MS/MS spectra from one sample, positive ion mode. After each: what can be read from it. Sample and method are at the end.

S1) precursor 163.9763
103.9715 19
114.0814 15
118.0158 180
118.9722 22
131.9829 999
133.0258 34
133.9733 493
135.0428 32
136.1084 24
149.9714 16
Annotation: Reads as inorganic or metal-containing ion. A better scan would help confirm this. (p = 0.76). Eluted at 15.8 min.

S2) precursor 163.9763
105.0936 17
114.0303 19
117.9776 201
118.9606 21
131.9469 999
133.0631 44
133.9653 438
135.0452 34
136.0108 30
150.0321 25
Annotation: Reads as inorganic or metal-containing ion. A better scan would help confirm this. (p = 0.78). Eluted at 15.8 min.

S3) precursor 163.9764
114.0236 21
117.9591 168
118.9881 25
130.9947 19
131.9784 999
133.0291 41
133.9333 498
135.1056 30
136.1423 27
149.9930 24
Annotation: Reads as inorganic or metal-containing ion. A better scan would help confirm this. (p = 0.73). Eluted at 15.8 min.

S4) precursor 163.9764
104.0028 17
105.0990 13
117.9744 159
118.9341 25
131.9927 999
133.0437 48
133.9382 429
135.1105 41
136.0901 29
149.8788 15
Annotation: Reads as inorganic or metal-containing ion. A better scan would help confirm this. (p = 0.73). Eluted at 15.7 min.

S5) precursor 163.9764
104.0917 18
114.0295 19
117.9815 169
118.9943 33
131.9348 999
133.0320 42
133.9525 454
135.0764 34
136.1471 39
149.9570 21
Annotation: Reads as inorganic or metal-containing ion. A better scan would help confirm this. (p = 0.71). Eluted at 15.7 min.

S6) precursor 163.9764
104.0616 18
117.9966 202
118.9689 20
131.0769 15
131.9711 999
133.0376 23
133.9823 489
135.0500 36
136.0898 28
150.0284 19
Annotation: Reads as inorganic or metal-containing ion. A better scan would help confirm this. (p = 0.68). Eluted at 15.8 min.

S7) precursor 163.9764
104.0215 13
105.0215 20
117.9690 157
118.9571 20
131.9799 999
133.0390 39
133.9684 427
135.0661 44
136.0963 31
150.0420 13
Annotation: Reads as inorganic or metal-containing ion. A better scan would help confirm this. (p = 0.71). Eluted at 15.7 min.

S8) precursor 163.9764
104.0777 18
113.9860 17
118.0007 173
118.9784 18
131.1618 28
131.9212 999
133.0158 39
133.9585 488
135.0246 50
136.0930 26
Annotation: Reads as inorganic or metal-containing ion. A better scan would help confirm this. (p = 0.69). Eluted at 15.7 min.

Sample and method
Species: Homo sapiens
Acquired on: LTQ Orbitrap Velos (Thermo Scientific)
Study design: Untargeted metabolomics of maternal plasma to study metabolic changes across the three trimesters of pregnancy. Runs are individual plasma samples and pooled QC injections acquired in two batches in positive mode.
Sample: material: maternal plasma
Data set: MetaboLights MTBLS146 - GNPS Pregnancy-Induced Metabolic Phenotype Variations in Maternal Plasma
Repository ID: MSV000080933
